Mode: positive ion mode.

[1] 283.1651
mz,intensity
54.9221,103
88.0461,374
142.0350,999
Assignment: Best ion formula, uncertain: C14H23N2O4+. This scan alone may not settle the call. Much of the strong signal is not assigned to this ion. Retention time: 3158 s.

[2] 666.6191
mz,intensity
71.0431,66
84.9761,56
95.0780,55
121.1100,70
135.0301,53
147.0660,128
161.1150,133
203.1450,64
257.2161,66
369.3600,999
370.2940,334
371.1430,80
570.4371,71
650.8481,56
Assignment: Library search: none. No confident formula. Retention time: 3157 s.

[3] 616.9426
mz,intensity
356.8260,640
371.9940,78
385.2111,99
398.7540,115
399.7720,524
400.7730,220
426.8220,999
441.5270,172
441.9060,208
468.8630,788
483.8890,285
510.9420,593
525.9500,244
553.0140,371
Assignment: Likely inorganic or metal-containing ion. (p = 0.65). Retention time: 3157 s.

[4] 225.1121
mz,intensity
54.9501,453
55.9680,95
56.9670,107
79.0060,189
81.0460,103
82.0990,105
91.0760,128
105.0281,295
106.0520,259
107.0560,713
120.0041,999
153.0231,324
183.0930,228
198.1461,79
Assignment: Composition C12H17O4+; not identified further. This scan alone may not settle the call. Much of the strong signal is not assigned to this ion. Retention time: 3158 s.

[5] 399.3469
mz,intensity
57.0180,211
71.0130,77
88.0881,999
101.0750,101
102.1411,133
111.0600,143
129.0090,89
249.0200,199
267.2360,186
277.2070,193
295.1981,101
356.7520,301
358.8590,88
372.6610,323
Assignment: Ion C24H47O4+, likely [M+H]+ of C24H46O4; structure open. Much of the strong signal is not assigned to this ion. Retention time: 3158 s.

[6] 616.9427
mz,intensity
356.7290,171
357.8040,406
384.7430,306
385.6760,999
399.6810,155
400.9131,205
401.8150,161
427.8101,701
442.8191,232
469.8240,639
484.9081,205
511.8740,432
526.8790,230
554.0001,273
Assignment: Likely inorganic or metal-containing ion. (p = 0.65). Retention time: 3158 s.

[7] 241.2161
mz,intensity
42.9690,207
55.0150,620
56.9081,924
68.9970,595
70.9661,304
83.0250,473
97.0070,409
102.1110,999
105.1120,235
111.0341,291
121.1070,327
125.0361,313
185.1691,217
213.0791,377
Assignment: Best ion formula, uncertain: C15H29O2+. Much of the strong signal is not assigned to this ion. Retention time: 3158 s.

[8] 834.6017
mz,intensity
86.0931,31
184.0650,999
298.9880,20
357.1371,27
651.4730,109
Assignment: Probably PC 40:5;O, C48H86NO9P, as [M+H-H2O]+. (p = 0.74). Retention time: 3157 s.
Peaks: 651.4730 = C38H68O6P+

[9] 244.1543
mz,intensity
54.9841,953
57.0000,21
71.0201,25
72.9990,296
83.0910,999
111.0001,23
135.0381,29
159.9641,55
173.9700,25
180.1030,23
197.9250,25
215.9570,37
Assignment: Composition C12H22NO4+; not identified further. This scan alone may not settle the call. Much of the strong signal is not assigned to this ion. Retention time: 3157 s.

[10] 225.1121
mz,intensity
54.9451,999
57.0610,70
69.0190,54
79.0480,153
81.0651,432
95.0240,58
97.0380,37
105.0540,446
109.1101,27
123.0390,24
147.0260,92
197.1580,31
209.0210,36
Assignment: Composition C12H17O4+; not identified further. This scan alone may not settle the call. Retention time: 3157 s.

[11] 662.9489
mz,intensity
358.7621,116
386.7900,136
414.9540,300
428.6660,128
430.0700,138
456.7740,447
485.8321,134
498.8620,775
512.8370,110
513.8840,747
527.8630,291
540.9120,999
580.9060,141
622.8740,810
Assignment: Likely inorganic or metal-containing ion. (p = 0.65). Retention time: 3158 s.

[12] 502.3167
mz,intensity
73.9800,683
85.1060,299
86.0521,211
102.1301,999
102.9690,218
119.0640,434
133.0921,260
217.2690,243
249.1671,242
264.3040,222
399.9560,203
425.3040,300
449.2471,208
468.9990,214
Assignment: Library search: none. No confident formula. Retention time: 3157 s.

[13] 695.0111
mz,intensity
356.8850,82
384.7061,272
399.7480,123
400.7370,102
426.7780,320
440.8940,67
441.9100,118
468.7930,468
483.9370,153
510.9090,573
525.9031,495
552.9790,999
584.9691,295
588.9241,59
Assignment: Likely inorganic or metal-containing ion. (p = 0.65). Retention time: 3158 s.

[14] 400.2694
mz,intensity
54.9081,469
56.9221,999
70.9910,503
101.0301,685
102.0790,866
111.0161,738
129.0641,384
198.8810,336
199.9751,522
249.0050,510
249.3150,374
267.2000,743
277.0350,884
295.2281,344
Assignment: Best ion formula, uncertain: C21H38NO6+. Much of the strong signal is not assigned to this ion. Retention time: 3157 s.

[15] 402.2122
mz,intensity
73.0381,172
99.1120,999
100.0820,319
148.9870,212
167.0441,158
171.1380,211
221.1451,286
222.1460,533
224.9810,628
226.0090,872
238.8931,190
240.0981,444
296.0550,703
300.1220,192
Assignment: Likely siloxane background ion. This scan alone may not settle the call. (p = 0.93). Retention time: 3157 s.

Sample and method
Organism: Homo sapiens
Mass spectrometer: Orbitrap Eclipse
Material: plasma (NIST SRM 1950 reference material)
Method: MS/MS in quadrupole linear ion trap
Study: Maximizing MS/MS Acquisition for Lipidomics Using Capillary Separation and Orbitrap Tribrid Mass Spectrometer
Keywords: lipidomics, nanoLC, tribrid instrument
